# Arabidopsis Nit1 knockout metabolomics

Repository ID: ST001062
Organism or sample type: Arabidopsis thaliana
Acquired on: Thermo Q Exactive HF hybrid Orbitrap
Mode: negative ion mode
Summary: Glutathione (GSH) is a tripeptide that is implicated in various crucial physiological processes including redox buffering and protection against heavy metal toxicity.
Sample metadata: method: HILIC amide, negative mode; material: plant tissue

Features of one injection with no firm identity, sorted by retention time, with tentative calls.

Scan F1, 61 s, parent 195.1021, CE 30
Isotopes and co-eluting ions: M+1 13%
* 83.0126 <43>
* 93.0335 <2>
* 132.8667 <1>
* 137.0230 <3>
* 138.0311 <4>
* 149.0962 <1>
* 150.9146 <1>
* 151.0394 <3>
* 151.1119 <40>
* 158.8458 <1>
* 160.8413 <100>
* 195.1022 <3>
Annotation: Best ion formula, uncertain: C11H15O3-. Some main peaks are unassigned, so the spectrum may be mixed.

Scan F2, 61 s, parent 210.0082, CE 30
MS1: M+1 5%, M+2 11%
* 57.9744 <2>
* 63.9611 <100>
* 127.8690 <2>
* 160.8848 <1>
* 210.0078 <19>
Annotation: Best ion formula, uncertain: C5H8NO6S-. A better scan would help confirm this.

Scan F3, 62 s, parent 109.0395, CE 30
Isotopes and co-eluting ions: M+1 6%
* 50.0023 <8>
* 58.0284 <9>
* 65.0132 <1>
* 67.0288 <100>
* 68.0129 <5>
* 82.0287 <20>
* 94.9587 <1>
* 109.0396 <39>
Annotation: Neutral losses: HCN to 82.0287, C2H2O to 67.0288. By mass alone: 82.0287 C4H4NO-, 67.0288 C3H3N2-. No confident formula. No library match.

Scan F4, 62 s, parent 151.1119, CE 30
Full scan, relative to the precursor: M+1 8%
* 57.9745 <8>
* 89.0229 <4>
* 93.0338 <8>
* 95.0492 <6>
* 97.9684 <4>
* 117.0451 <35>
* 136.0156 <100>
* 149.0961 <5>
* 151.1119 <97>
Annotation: Best ion formula, uncertain: C10H15O-.

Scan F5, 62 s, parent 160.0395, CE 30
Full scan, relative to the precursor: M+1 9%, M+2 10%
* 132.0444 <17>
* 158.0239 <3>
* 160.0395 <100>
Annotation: Ion C9H6NO2-, likely [M-H]- of C9H7NO2; structure open. A better scan would help confirm this.
Peak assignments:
- 160.0395 C9H6NO2- precursor
- 132.0444 C8H6NO- (loss of CO)

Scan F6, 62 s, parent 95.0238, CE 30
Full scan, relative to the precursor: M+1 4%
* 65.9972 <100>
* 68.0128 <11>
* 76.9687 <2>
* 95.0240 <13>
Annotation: Ion C4H3N2O-, likely [M-H]- of C4H4N2O; structure open.
Peak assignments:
- 95.0240 C4H3N2O- precursor
- 68.0128 C3H2NO- (loss of HCN)
- 65.9972 C3NO- (loss of CH3N)

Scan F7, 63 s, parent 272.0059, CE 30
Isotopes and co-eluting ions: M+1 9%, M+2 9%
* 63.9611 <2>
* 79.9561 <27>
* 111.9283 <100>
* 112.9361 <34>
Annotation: Best ion formula, uncertain: C10H10NO4S2-.
Peak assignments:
- 112.9361 HO3S2- (loss of C10H9NO)

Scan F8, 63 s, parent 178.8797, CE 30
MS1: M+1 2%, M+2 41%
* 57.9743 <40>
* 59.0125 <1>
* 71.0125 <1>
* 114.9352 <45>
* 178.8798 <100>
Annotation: Likely inorganic or metal-containing ion. A better scan would help confirm this.

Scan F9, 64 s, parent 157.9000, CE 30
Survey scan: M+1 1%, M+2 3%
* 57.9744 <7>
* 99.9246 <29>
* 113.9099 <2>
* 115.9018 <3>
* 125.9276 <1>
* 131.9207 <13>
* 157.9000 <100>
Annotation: Likely inorganic or metal-containing ion.

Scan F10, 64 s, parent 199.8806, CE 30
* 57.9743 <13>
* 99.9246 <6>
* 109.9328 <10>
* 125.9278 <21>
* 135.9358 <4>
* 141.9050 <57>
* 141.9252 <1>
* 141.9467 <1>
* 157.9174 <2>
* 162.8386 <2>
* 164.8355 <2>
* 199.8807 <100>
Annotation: Likely inorganic or metal-containing ion.

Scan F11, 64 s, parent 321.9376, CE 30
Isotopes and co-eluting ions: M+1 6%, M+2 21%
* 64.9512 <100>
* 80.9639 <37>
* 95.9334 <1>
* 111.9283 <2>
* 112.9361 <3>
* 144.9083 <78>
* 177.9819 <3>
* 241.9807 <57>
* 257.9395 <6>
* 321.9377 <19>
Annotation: Likely inorganic or metal-containing ion.

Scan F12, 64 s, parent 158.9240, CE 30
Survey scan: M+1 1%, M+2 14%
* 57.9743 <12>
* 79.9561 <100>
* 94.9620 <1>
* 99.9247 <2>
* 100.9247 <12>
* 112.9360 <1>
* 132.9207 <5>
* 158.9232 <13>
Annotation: Likely inorganic or metal-containing ion.

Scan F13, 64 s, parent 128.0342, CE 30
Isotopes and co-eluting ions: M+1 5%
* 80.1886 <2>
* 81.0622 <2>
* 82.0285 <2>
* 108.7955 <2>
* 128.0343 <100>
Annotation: Best ion formula, uncertain: C5H6NO3-. A better scan would help confirm this.

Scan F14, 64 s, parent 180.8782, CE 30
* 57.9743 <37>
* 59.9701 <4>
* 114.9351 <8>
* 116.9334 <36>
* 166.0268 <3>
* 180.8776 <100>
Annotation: Likely inorganic or metal-containing ion.

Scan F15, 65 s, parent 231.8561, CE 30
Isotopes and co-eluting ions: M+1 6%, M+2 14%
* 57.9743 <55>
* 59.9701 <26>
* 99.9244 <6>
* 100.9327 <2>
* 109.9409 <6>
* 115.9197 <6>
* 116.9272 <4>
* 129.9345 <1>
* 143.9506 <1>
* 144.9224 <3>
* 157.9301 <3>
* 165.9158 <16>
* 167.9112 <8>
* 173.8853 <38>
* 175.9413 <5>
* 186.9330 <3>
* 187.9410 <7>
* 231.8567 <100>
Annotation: Likely inorganic or metal-containing ion.

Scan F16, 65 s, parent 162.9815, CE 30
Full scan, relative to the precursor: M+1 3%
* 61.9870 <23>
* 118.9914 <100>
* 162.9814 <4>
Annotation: Best ion formula, uncertain: C3F5O2-.
Peak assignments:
- 162.9814 C3F5O2- precursor
- 118.9914 C2F5- (loss of CO2)

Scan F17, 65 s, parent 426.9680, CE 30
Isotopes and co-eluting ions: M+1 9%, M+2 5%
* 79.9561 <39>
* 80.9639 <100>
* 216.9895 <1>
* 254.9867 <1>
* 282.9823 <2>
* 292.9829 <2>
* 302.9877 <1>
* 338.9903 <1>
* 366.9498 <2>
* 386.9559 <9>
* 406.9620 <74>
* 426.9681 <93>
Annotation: Likely inorganic or metal-containing ion.

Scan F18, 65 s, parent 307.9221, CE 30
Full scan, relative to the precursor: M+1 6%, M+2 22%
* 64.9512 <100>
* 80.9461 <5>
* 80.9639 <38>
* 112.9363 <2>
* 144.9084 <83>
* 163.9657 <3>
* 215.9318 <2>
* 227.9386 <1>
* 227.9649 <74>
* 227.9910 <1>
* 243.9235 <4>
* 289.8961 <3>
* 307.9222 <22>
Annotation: Likely inorganic or metal-containing ion.

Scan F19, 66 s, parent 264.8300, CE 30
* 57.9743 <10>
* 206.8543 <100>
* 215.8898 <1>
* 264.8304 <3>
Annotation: Likely inorganic or metal-containing ion. A better scan would help confirm this.

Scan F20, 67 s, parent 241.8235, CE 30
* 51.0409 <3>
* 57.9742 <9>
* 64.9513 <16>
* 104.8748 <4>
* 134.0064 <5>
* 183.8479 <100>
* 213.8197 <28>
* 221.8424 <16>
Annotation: Likely inorganic or metal-containing ion.

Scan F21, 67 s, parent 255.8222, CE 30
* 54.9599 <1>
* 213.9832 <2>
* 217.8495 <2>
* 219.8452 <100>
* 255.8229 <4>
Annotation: Likely inorganic or metal-containing ion. A better scan would help confirm this.

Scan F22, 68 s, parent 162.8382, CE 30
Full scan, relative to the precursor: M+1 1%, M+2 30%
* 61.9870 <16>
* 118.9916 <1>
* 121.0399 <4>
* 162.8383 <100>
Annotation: Likely inorganic or metal-containing ion. A better scan would help confirm this.

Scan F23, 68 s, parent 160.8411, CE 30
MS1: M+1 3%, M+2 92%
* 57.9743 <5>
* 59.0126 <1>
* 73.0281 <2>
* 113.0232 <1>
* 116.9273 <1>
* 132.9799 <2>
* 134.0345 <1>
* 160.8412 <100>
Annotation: Likely inorganic or metal-containing ion. A better scan would help confirm this.

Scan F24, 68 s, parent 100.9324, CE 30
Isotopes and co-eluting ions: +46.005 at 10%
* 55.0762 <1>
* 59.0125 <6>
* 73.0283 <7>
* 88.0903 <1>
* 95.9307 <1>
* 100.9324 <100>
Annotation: No confident formula. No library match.

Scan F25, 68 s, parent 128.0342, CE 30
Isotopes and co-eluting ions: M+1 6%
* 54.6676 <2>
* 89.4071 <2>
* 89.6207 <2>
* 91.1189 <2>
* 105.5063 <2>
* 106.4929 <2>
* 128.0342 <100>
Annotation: The ion is C5H6NO3-. A better scan would help confirm this.
